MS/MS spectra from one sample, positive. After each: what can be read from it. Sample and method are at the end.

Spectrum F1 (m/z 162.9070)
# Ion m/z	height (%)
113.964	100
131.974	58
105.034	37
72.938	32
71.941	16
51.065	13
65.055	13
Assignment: Reads as inorganic or metal-containing ion. RT = 8.9 min

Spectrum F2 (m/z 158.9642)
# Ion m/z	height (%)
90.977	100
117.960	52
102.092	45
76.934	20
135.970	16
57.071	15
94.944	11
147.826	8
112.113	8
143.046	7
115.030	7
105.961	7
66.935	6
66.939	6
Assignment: Reads as inorganic or metal-containing ion. A better scan would help confirm this. RT = 8.9 min

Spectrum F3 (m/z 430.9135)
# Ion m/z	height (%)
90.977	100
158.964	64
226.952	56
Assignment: Likely salt cluster ion: C6H6O12Na7+. RT = 11.8 min

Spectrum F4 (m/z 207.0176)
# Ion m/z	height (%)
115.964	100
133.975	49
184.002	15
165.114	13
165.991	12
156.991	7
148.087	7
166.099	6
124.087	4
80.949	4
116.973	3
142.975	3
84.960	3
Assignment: Formula: undetermined. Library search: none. RT = 8.9 min

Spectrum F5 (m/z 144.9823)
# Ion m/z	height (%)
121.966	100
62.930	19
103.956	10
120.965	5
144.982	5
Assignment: Reads as inorganic or metal-containing ion. RT = 10.3 min

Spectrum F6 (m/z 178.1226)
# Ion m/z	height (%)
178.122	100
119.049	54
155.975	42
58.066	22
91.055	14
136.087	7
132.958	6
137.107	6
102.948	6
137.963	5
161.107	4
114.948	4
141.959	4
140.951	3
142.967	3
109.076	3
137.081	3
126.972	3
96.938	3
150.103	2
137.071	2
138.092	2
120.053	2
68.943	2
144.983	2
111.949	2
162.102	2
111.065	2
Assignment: Precursor loses C3H9N to 119.049. Assigned ions: 138.092 C8H12NO+, 119.049 C8H7O+, 91.055 C7H7+, 58.066 C3H8N+. Ion C11H16NO+, likely [M]+ of C11H16NO; structure open. RT = 11.8 min.
Structure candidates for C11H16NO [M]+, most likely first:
trimethyl(phenacyl)azanium, C[N+](C)(C)CC(=O)c1ccccc1: 15%
(2-formylphenyl)methyl-trimethylazanium, C[N+](C)(C)Cc1ccccc1C=O: 13%
(4-formylphenyl)methyl-trimethylazanium, C[N+](C)(C)Cc1ccc(C=O)cc1: 4%
something else: 68%

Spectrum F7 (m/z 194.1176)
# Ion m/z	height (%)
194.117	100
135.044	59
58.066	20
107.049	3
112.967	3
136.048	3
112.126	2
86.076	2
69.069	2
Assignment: Precursor loses C3H9N to 135.044. Fragments: 135.044 C8H7O2+, 58.066 C3H8N+. [M]+ of C11H16NO2; best candidate, uncertain: (4-carboxyphenyl)methyl-trimethylazanium, C[N+](C)(C)Cc1ccc(C(=O)O)cc1. RT = 8.9 min.
Structure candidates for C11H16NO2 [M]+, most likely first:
(4-carboxyphenyl)methyl-trimethylazanium, C[N+](C)(C)Cc1ccc(C(=O)O)cc1: 57%
(3-carboxyphenyl)methyl-trimethylazanium, C[N+](C)(C)Cc1cccc(C(=O)O)c1: 6%
something else: 37%

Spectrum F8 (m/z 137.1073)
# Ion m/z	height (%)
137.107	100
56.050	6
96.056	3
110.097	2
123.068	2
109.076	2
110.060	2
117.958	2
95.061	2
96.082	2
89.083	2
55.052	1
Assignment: Precursor loses HCN to 110.097, C2H4 to 109.076, C3H6 to 95.061. Ion C8H13N2+, likely [M+H]+ of C8H12N2; structure open. A better scan would help confirm this. RT = 11.7 min.
Structure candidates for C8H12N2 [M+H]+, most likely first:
2-ethyl-3,5-dimethylpyrazine, CCc1ncc(C)nc1C: 38%
2-Isopropyl-5-methylpyrazine, Cc1cnc(C(C)C)cn1: 14%
3-Ethyl-2,5-dimethylpyrazine, CCc1nc(C)cnc1C: 9%
something else: 39%

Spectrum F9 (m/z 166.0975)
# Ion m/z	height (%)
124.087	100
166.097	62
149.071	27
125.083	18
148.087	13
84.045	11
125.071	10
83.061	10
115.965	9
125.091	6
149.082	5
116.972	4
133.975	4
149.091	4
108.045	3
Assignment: Precursor loses NH3 to 149.071, H2O to 148.087, C2H2O to 124.087. Assigned ions: 149.071 C8H9N2O+, 148.087 C8H10N3+, 125.071 C6H9N2O+, 124.087 C6H10N3+, 84.045 C4H6NO+, 83.061 C4H7N2+. Ion C8H12N3O+, likely [M+H]+ of C8H11N3O; structure open. RT = 11.7 min.
Structure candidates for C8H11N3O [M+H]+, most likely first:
N-(2,5-dimethylpyrimidin-4-yl)acetamide, CC(=O)Nc1nc(C)ncc1C (in silico): 9%
CC(=O)Nc1cnc(C)nc1C (in silico): 4%
CC(=O)Nc1nc(C)cnc1C (in silico): 4%
something else: 83%

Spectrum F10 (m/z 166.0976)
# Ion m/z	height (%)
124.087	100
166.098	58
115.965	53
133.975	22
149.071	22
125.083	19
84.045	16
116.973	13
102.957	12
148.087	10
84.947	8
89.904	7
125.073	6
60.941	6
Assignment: Precursor loses NH3 to 149.071, C2H2O to 124.087. Ion C8H12N3O+, likely [M+H]+ of C8H11N3O; structure open. A better scan would help confirm this. RT = 9.4 min

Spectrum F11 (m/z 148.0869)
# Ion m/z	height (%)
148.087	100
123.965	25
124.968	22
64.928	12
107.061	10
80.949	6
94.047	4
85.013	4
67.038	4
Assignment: Best ion formula, uncertain: C8H10N3+. RT = 9.2 min

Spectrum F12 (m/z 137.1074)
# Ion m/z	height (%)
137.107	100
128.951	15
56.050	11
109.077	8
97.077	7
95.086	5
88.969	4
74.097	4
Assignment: Precursor loses C2H4 to 109.077. Ion C8H13N2+, likely [M+H]+ of C8H12N2; structure open. RT = 8.9 min.
Structure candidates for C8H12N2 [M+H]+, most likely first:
2-ethyl-3,5-dimethylpyrazine, CCc1ncc(C)nc1C: 29%
5-ethenyl-4-[(Z)-prop-1-enyl]-4,5-dihydro-1H-imidazole, C=CC1NC=NC1C=CC: 4%
2,3-bis(ethenyl)-5-methyl-1,2-dihydroimidazole, C=CC1NC(C)=CN1C=C: 4%
something else: 63%

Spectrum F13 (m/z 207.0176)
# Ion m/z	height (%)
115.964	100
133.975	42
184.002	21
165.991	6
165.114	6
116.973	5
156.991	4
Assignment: Reads as inorganic or metal-containing ion. A better scan would help confirm this. RT = 9.6 min

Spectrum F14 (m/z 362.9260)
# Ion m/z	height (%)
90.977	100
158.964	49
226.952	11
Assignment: Likely salt cluster ion: C5H5O10Na6+. RT = 11.8 min

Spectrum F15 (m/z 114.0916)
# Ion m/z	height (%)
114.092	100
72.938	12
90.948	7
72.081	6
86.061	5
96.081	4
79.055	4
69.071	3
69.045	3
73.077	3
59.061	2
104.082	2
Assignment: Precursor loses H2O to 96.081, C2H4 to 86.061, H2O + NH3 to 79.055, C2H2O to 72.081. Assigned ions: 96.081 C6H10N+, 86.061 C4H8NO+, 79.055 C6H7+, 72.081 C4H10N+, 69.071 C5H9+. Ion formula C6H12NO+; adduct and structure open. RT = 9.1 min

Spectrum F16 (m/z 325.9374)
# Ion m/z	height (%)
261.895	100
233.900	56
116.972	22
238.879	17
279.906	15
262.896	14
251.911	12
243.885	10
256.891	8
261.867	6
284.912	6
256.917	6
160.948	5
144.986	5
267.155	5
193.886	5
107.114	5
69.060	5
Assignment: Reads as inorganic or metal-containing ion. RT = 9.6 min

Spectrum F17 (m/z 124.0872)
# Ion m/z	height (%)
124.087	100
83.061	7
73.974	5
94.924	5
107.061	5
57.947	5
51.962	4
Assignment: Precursor loses NH3 to 107.061. Best ion formula, uncertain: C6H10N3+. RT = 11.2 min

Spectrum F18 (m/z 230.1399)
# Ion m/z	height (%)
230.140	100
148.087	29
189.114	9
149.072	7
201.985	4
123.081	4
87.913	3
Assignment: Fragment formulas: 189.114 C10H13N4+, 148.087 C8H10N3+. Best ion formula, uncertain: C12H16N5+. RT = 11.8 min

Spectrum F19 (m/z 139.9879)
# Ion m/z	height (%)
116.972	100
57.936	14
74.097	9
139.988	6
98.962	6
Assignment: Reads as inorganic or metal-containing ion. A better scan would help confirm this. RT = 9.1 min

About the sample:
Sample origin: Rattus norvegicus
Acquired on: Q Exactive
Study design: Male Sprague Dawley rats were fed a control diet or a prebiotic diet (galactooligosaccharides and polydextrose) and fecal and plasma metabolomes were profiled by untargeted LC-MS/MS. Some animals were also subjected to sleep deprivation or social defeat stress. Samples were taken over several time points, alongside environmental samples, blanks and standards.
Sample metadata: material: blood plasma; extract: methanol-water methanol-water (4:1); treatment: prebiotic diet (GOS and polydextrose); sleep: ad libitum; latitude and longitude as deposited: 42.06 N, 87.67 W; time: time point 4; method: C18 reverse phase, positive mode, Q Exactive; strain: Sprague Dawley
Project: ONR Primary - Stool and Plasma
Keywords: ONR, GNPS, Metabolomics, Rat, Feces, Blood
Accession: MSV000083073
